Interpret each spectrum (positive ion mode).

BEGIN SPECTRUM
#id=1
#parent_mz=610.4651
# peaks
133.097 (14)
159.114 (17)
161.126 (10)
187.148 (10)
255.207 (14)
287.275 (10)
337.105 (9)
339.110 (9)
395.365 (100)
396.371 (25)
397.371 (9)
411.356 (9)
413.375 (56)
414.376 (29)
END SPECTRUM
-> Likely formula C35H60O7 ([M+NH4]+, ion C35H64NO7+). Much of the strong signal is not assigned to this ion. Eluted at 8.4 min.

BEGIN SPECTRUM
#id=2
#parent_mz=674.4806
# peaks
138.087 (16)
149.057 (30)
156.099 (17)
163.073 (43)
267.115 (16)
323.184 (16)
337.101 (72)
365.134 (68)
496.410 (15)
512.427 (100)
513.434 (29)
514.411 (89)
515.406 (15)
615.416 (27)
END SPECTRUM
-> Best ion formula, uncertain: C36H68NO10+. A better scan would help confirm this. Eluted at 8.4 min.

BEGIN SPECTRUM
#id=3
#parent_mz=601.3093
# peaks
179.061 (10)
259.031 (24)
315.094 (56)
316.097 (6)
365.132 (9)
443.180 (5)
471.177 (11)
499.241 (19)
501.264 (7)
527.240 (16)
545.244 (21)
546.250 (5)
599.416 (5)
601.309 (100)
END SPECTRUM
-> Likely formula C28H51O10P ([M+Na]+, ion C28H51NaO10P+). Eluted at 8.5 min.

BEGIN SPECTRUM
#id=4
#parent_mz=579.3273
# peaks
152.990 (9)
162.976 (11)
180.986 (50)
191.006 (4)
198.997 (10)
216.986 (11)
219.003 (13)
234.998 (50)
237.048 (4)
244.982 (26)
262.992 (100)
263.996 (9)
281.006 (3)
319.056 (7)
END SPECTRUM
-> Best ion formula, uncertain: C28H52O10P+. A better scan would help confirm this. Much of the strong signal is not assigned to this ion. Eluted at 8.5 min.

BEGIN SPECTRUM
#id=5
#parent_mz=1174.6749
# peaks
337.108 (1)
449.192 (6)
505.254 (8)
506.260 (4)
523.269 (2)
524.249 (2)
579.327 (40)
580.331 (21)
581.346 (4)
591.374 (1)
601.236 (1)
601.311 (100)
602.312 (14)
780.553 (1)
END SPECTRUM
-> Composition C56H106NO20P2+; not identified further. This ion alone may not settle the call. Much of the strong signal is not assigned to this ion. Eluted at 8.5 min.

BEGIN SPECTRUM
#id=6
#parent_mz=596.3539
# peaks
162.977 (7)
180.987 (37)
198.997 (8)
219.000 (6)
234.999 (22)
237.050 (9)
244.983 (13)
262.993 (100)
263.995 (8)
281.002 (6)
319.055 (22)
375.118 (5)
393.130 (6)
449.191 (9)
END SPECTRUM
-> Composition C28H55NO10P+; not identified further. This ion alone may not settle the call. Eluted at 8.5 min.

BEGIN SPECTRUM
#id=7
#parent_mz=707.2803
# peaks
133.087 (4)
147.039 (5)
251.123 (4)
267.153 (8)
337.102 (11)
338.106 (4)
365.135 (100) <C20H22NaO5+>
366.136 (28)
367.142 (5)
528.461 (16)
529.473 (4)
546.470 (9)
704.454 (4)
705.447 (6)
END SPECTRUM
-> Best ion formula, uncertain: C40H44NaO10+. (p = 0.63). Eluted at 8.6 min.

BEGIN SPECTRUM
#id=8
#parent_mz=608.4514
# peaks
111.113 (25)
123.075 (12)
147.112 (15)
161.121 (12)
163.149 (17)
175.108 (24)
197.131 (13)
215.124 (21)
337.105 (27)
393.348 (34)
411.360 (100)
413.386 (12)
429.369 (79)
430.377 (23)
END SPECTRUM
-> Likely formula C35H58O7 ([M+NH4]+, ion C35H62NO7+). Eluted at 8.6 min.

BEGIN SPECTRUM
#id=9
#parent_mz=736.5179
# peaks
142.082 (6)
154.084 (9)
172.095 (13)
190.102 (6)
337.104 (6)
384.381 (5) <C24H50NO2+>
421.256 (5)
538.444 (18) <C32H60NO5+>
539.445 (5)
556.455 (100) <C32H62NO6+>
557.459 (32)
558.458 (7)
574.465 (17) <C32H64NO7+>
575.474 (6)
END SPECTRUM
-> Likely formula C38H73NO12 ([M+H]+, ion C38H74NO12+). (p = 0.80). Eluted at 8.6 min.
Candidates for C38H73NO12 [M+H]+, with the chance of each: CCCCCCCCCCCCCCCCCCCCCCC(O)C(=O)NC(COC1OC(CO)C(O)C(O)C1O)C(O)C(O)CCCC(=O)O (in silico), p=0.13 | none of these, p=0.87

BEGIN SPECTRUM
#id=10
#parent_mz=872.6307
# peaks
177.107 (22)
309.277 (100) <C20H37O2+>
310.278 (27)
353.307 (10) <C25H39N+•>
357.230 (16) <C22H31NO3+•>
366.164 (11)
395.696 (11)
531.325 (15)
563.390 (13)
601.312 (11)
690.650 (14)
837.575 (16)
869.535 (11)
872.643 (24)
END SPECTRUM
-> Likely formula C44H86O15 ([M+NH4]+, ion C44H90NO15+). A better scan would help confirm this. (p = 0.75). Eluted at 8.6 min.
Candidates for C44H86O15 [M+NH4]+, with the chance of each: CCCCCCCCC=CCCCCCCCC(=O)OCCOCCOCCOCCOCCOCCOCCOCCOCCOCCOCCOCCOCCO (in silico), p=0.14 | none of these, p=0.86

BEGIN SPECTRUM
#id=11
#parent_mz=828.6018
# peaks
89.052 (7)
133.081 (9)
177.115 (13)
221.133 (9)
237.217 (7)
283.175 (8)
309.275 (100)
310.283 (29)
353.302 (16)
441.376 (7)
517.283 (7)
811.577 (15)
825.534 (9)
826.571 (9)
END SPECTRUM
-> Composition C42H86NO14+; not identified further. A better scan would help confirm this. Much of the strong signal is not assigned to this ion. Eluted at 8.7 min.

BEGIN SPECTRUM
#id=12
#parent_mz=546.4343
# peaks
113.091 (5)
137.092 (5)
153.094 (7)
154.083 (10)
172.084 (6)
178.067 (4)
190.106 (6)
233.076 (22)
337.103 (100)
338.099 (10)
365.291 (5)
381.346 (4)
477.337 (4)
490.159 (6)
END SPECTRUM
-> Best ion formula, uncertain: C30H60NO7+. A better scan would help confirm this. Much of the strong signal is not assigned to this ion. Eluted at 8.7 min.

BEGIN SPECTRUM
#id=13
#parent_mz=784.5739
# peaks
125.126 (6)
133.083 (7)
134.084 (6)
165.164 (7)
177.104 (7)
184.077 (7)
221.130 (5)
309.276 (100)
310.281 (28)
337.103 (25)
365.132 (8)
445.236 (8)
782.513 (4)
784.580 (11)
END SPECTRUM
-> Best ion formula, uncertain: C40H82NO13+. A better scan would help confirm this. Much of the strong signal is not assigned to this ion. Eluted at 8.7 min.

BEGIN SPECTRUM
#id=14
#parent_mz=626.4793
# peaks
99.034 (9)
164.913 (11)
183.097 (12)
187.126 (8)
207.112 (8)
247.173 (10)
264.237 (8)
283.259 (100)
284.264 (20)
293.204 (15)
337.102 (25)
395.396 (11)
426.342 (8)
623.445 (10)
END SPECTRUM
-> Best ion formula, uncertain: C32H68NO10+. A better scan would help confirm this. Much of the strong signal is not assigned to this ion. Eluted at 8.7 min.

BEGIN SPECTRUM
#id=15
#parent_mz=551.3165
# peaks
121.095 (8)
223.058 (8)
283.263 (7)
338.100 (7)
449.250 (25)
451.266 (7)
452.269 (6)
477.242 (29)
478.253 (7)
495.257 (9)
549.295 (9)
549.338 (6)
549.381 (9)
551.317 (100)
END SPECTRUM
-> Best ion formula, uncertain: C28H48NaO9+. This ion alone may not settle the call. Eluted at 8.7 min.

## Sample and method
Source: Homo sapiens
Instrument: maXis
Study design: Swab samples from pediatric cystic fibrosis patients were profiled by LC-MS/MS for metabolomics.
Method: maXis LC-MS/MS
Clinical group: pediatric cystic fibrosis
Title: Pediatric CF samples
MassIVE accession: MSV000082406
